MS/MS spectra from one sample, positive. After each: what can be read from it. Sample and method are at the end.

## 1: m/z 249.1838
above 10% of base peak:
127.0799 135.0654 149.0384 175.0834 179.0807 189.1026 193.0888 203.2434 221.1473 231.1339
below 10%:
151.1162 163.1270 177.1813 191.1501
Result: Ion formula C16H25O2+; adduct and structure open. This scan alone may not settle the call. Some main peaks are unassigned, so the spectrum may be mixed. Eluted at 220 s.

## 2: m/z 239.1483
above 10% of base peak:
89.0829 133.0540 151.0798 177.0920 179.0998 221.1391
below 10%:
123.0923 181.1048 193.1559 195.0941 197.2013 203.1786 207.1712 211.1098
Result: Ion formula C10H23O6+; adduct and structure open. This scan alone may not settle the call. Some main peaks are unassigned, so the spectrum may be mixed. Eluted at 196 s.

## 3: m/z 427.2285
above 10% of base peak:
164.9200 181.0830 [C8H14NaO3+] 235.1300 [C12H20NaO3+] 255.1195 [C11H20NaO5+] 295.1507 [C14H24NaO5+] 306.8507 353.1927 [C17H30NaO6+ loss of C3H6O2] 367.2421 427.2296 [C20H36NaO8+ precursor]
below 10%:
123.0411 [C5H8NaO2+] 179.1037 [C9H16NaO2+] 183.0622 [C7H12NaO4+] 195.0987 [C9H16NaO3+] 221.1143 [C11H18NaO3+]
Result: C20H36NaO8+; most likely C20H36O8 as [M+Na]+. No structure assigned. Confidence 0.93. Eluted at 238 s.

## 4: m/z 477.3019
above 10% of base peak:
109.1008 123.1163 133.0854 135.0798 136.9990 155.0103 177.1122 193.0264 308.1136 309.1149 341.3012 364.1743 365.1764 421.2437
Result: Fragments with one fitting formula: 135.0798 C9H11O+, 133.0854 C6H13O3+, 123.1163 C9H15+, 109.1008 C8H13+. Often a marker: 133.0854 (polyethylene glycol unit); isomers are possible. Eluted at 175 s.

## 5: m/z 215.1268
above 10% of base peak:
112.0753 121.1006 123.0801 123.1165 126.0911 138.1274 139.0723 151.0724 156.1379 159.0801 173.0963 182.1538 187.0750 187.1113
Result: Tentative composition C11H19O4+. The call may need more than this one scan. Eluted at 207 s.

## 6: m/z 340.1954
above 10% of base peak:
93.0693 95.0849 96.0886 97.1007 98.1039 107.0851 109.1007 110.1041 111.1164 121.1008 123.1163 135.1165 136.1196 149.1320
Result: Candidate ion formulas, none certain: C14H30NO8+, score 0.36. Fragments with one fitting formula: 149.1320 C11H17+, 135.1165 C10H15+, 123.1163 C9H15+, 121.1008 C9H13+, 111.1164 C8H15+, 109.1007 C8H13+, 107.0851 C8H11+, 97.1007 C7H13+, 95.0849 C7H11+, 93.0693 C7H9+. Eluted at 195 s.

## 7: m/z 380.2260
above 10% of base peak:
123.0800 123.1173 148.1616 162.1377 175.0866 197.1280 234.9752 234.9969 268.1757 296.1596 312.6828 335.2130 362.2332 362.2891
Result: Tentative composition C17H34NO8+. This ion alone may not settle the call. Eluted at 207 s.

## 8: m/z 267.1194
above 10% of base peak:
193.0830 [C9H14NaO3+ loss of C3H6O2] 209.0779 [C9H14NaO4+ loss of C3H6O] 267.1194 [C12H20NaO5+ precursor]
below 10%:
119.0484 [C8H7O+] 123.0410 [C5H8NaO2+] 151.0724 [C7H12NaO2+] 153.0877 [C7H14NaO2+] 167.0666 [C7H12NaO3+] 179.0676 [C8H12NaO3+ loss of C4H8O2] 179.1037 [C9H16NaO2+ loss of C3H4O3] 184.9793 197.1138 [C9H18NaO3+ loss of C3H2O2] 209.1154 249.1095 [C12H18NaO4+ loss of H2O]
Result: Tentative composition C12H20NaO5+. The call may need more than this one scan. Confidence 0.65. Eluted at 234 s.

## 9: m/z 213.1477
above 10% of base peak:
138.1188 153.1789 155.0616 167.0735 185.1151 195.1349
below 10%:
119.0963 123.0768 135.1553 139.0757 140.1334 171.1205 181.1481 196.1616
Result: Ion formula C12H21O3+; adduct and structure open. This scan alone may not settle the call. Some main peaks are unassigned, so the spectrum may be mixed. Eluted at 224 s.

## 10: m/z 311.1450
above 10% of base peak:
123.0411 [C5H8NaO2+] 181.0830 [C8H14NaO3+] 237.1092 [C11H18NaO4+ loss of C3H6O2] 311.1452 [C14H24NaO6+ precursor]
below 10%:
179.0675 [C8H12NaO3+] 179.1039 [C9H16NaO2+] 193.0831 [C9H14NaO3+] 195.0984 [C9H16NaO3+] 223.1301 [C11H20NaO3+ loss of C3H4O3] 241.1398 [C11H22NaO4+ loss of C3H2O2] 251.1246 [C12H20NaO4+ loss of C2H4O2] 251.1610 253.1039 [C11H18NaO5+ loss of C3H6O] 253.1401 [C12H22NaO4+ loss of C2H2O2]
Result: Tentative composition C14H24NaO6+. This scan alone may not settle the call. Confidence 0.84. Eluted at 234 s.

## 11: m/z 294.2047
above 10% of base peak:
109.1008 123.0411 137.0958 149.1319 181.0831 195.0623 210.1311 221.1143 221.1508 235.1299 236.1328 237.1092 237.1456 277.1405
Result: Tentative composition C17H28NO3+. This scan alone may not settle the call. Some main peaks are unassigned, so the spectrum may be mixed. Eluted at 227 s.

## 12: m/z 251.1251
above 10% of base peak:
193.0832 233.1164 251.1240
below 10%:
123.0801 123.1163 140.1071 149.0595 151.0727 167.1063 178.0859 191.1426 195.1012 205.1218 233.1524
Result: Fragments with one fitting formula: 167.1063 C10H15O2+, 140.1071 C8H14NO+, 123.1163 C9H15+, 123.0801 C8H11O+. Eluted at 243 s.

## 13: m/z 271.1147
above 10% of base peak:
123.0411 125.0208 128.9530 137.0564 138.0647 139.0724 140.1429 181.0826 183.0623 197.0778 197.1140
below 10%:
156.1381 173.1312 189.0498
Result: Neutral losses: C2H2O3 to 197.1140, C5H8O4 to 139.0724. Eluted at 238 s.

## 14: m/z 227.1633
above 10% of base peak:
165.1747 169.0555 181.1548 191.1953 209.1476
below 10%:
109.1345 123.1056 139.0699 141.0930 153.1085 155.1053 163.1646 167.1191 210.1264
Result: Ion formula C13H23O3+; adduct and structure open. This scan alone may not settle the call. Some main peaks are unassigned, so the spectrum may be mixed. Eluted at 225 s.

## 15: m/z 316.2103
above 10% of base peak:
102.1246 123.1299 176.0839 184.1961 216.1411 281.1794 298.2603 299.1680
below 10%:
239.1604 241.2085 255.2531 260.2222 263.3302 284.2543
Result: Ion formula C16H30NO5+; adduct and structure open. This scan alone may not settle the call. Some main peaks are unassigned, so the spectrum may be mixed. Eluted at 213 s.

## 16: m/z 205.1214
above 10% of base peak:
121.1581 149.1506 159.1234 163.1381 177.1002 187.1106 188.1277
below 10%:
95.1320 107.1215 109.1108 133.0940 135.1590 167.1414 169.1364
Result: Tentative composition C13H17O2+. Some main peaks are unassigned, so the spectrum may be mixed. Eluted at 179 s.

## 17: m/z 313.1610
above 10% of base peak:
181.0832 [C8H14NaO3+] 183.0624 [C7H12NaO4+] 313.1612 [C14H26NaO6+ precursor]
below 10%:
123.0412 [C5H8NaO2+] 137.0571 [C6H10NaO2+] 138.0649 195.0987 [C9H16NaO3+] 197.0781 [C8H14NaO4+] 197.1143 239.1249 [C11H20NaO4+ loss of C3H6O2] 239.1611 253.1404 255.1197 [C11H20NaO5+ loss of C3H6O] 283.1147
Result: C14H26NaO6+; most likely C14H26O6 as [M+Na]+. No structure assigned. Confidence 0.86. Eluted at 228 s.

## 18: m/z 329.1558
above 10% of base peak:
98.9837 123.0412 [C5H8NaO2+] 137.0569 [C6H10NaO2+] 164.9201 181.0829 [C8H14NaO3+] 183.0623 [C7H12NaO4+] 197.0781 [C8H14NaO4+] 197.1142 [C9H18NaO3+] 255.1195 [C11H20NaO5+ loss of C3H6O2] 255.1561 [C12H24NaO4+ loss of C2H2O3] 329.1565 [C14H26NaO7+ precursor]
below 10%:
138.0648 139.0727 [C6H12NaO2+] 195.0988 [C9H16NaO3+]
Result: Tentative composition C14H26NaO7+. This ion alone may not settle the call. Confidence 0.55. Eluted at 228 s.

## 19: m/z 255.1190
above 10% of base peak:
104.9918 123.0412 [C5H8NaO2+] 181.0831 [C8H14NaO3+ loss of C3H6O2] 255.1194 [C11H20NaO5+ precursor]
below 10%:
125.0202 137.0568 [C6H10NaO2+] 138.0649 139.0724 183.0624 195.1374 197.0776 [C8H14NaO4+ loss of C3H6O] 197.1143 [C9H18NaO3+ loss of C2H2O2] 223.0934 237.1863
Result: Tentative composition C11H20NaO5+. Confidence 0.65. Eluted at 231 s.

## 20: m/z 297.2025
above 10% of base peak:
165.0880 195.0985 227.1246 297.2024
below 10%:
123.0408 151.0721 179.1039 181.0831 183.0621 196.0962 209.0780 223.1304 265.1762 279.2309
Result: Candidate ion formulas, none certain: C15H30NaO4+, score 0.18. Eluted at 237 s.

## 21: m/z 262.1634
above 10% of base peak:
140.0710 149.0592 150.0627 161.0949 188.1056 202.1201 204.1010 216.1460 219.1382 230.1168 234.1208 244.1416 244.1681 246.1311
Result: Tentative composition C12H24NO5+. The call may need more than this one scan. Eluted at 222 s.

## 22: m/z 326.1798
above 10% of base peak:
133.0492 [C5H9O4+] 133.0854 [C6H13O3+] 177.1115 [C8H17O4+] 221.1013 [C9H17O6+] 309.1533 [C13H25O8+ loss of NH3]
below 10%:
131.0698 177.0753 [C7H13O5+] 221.1380 [C10H21O5+] 242.1038 243.0888 252.0894 262.2213 308.1521
Result: [M+NH4]+ of C13H24O8; a weak lead is 1,3,6,9,12,15,18-heptaoxacycloicosan-2-one, O=C1OCCOCCOCCOCCOCCOCCO1 or something close to it. Confidence 0.51. Eluted at 212 s.
Possible structures for C13H24O8 [M+NH4]+ (probability): 1,3,6,9,12,15,18-heptaoxacycloicosan-2-one, O=C1OCCOCCOCCOCCOCCOCCO1: 0.45; 1,4,7,10,13,16-hexaoxacyclooctadecane-2-carboxylic acid, O=C(O)C1COCCOCCOCCOCCOCCO1: 0.05; something else: 0.50

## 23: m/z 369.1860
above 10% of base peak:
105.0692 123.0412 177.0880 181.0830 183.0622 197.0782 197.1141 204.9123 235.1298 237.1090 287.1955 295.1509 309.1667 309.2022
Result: Neutral losses: C2H4O2 to 309.1667. Fragments with one fitting formula: 105.0692 C8H9+. Eluted at 232 s.

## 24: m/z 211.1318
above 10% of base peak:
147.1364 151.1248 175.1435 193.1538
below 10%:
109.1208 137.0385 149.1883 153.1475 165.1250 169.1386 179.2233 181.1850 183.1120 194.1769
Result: Ion formula C12H19O3+; adduct and structure open. This scan alone may not settle the call. Some main peaks are unassigned, so the spectrum may be mixed. Eluted at 204 s.

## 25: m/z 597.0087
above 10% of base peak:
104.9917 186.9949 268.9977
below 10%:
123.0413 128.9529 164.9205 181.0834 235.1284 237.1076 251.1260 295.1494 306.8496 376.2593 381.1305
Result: Reads as salt cluster ion (C14H21O14Na8+). Confidence 0.94. Eluted at 235 s.

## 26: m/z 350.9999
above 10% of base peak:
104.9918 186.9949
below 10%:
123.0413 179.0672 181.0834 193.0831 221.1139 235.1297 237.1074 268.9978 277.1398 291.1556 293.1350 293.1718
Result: Reads as salt cluster ion (C8H12O8Na5+). Confidence 0.66. Eluted at 231 s.

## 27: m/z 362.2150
above 10% of base peak:
91.0537 [C7H7+] 92.0569 97.0643 [C6H9O+] 99.0436 [C5H7O2+] 101.0592 [C5H9O2+] 111.0801 [C7H11O+] 113.0589 [C6H9O2+] 115.0748 [C6H11O2+] 123.0798 [C8H11O+] 131.0695 [C6H11O3+] 157.0845 [C8H13O3+] 278.0619 279.0462 344.2069 [C17H30NO6+ loss of H2O]
Result: Tentative composition C17H32NO7+. Confidence 0.73. Eluted at 201 s.

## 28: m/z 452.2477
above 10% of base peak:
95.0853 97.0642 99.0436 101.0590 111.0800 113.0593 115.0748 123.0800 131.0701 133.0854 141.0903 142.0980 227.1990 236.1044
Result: Candidate ion formulas, none certain: C20H38NO10+, score 0.57. If right, neutral C20H34O10, [M+NH4]+. Under C20H38NO10+: assigned ions: 227.1990 C14H27O2+, 141.0903 C8H13O2+, 133.0854 C6H13O3+, 131.0701 C6H11O3+, 123.0800 C8H11O+, 115.0748 C6H11O2+, 113.0593 C6H9O2+, 111.0800 C7H11O+, 101.0590 C5H9O2+, 99.0436 C5H7O2+, 97.0642 C6H9O+, 95.0853 C7H11+. Eluted at 190 s.

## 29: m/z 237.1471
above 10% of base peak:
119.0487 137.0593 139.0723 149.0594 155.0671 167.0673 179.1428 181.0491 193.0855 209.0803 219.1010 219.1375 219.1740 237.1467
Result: C14H21O3+; most likely C14H20O3 as [M+H]+. No structure assigned. Eluted at 223 s.

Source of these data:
Organism: Homo sapiens
Instrument: LTQ Orbitrap Velos
This injection: time: 24 h; material: primary human microvascular endothelial cells; extract: MPLEx chloroform phase (lipids); method: lipidomics, positive mode, HSS T3 column, LTQ Orbitrap Velos; treatment: icMERS-CoV infection
Title: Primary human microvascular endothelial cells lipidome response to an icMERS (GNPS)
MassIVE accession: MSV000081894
